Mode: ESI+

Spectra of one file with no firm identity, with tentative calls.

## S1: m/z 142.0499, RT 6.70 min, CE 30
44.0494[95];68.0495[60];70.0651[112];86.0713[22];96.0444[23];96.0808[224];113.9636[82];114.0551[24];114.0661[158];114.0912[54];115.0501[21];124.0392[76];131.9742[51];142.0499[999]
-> Best ion formula, uncertain: C6H8NO3+.

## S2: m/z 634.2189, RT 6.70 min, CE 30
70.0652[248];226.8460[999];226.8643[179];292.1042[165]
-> The ion is C23H40NO19+. A better scan would help confirm this.

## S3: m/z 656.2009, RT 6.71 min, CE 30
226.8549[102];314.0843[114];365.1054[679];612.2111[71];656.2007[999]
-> Likely Glycan 3'-Sialyllactose, CC(=O)NC1C(O)CC(OC2C(O)C(CO)OC(OC3C(CO)OC(O)C(O)C3O)C2O)(C(=O)O)OC1C(O)C(O)CO or a close isomer (C23H39NO19, [M+Na]+). (p = 0.82).
Peak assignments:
- 656.2007: C23H39NNaO19+ precursor
- 612.2111: C22H39NNaO17+
- 365.1054: C12H22NaO11+
- 314.0843: C11H17NNaO8+
Possible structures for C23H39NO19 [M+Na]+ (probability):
- Glycan 3'-Sialyllactose, CC(=O)NC1C(O)CC(OC2C(O)C(CO)OC(OC3C(CO)OC(O)C(O)C3O)C2O)(C(=O)O)OC1C(O)C(O)CO 0.14
- CC(=O)NC1C(O)CC(OCC2OC(O)C(O)C(O)C2OC2OC(CO)C(O)C(O)C2O)(C(=O)O)OC1C(O)C(O)CO 0.08
- CC(=O)NC1C(O)CC(OC2C(O)C(CO)OC(OCC3OC(O)C(O)C(O)C3O)C2O)(C(=O)O)OC1C(O)C(O)CO 0.08
- Glycan 6'-Sialyllactose, CC(=O)NC1C(O)CC(OCC2OC(OC3C(CO)OC(O)C(O)C3O)C(O)C(O)C2O)(C(=O)O)OC1C(O)C(O)CO 0.07
- CC(=O)NC1C(O)CC(OC2C(O)C(CO)OC(OC3C(CO)OC(O)(CO)C3O)C2O)(C(=O)O)OC1C(O)C(O)CO 0.05
- not listed 0.58

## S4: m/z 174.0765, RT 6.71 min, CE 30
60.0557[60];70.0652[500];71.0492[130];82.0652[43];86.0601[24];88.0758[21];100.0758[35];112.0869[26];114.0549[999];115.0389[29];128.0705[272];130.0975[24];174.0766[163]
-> Ion C7H12NO4+, likely [M+H]+ of C7H11NO4; structure open. (p = 0.85).
Peak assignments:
- 174.0766: C7H12NO4+ precursor
- 128.0705: C6H10NO2+
- 114.0549: C5H8NO2+
- 82.0652: C5H8N+
- 71.0492: C4H7O+
- 70.0652: C4H8N+

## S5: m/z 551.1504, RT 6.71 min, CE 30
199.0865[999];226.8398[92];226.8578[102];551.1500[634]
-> Best ion formula, uncertain: C24H27N2O13+. (p = 0.76).
Peak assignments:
- 551.1500: C24H27N2O13+ precursor
- 199.0865: C12H11N2O+

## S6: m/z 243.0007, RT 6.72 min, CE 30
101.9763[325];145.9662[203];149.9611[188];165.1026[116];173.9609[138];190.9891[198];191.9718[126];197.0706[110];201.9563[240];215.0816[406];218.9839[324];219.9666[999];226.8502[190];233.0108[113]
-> Likely inorganic or metal-containing ion. (p = 0.65)

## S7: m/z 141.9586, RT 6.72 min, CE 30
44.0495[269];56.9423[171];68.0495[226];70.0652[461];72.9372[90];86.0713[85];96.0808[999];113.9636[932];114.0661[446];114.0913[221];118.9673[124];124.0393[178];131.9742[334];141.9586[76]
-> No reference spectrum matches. No formula scored well. Precursor loses CO to 113.9636.

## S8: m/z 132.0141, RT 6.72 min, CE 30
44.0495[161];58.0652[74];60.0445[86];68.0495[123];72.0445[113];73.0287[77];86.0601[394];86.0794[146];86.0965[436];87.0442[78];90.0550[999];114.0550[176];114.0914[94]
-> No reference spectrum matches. No formula scored well.
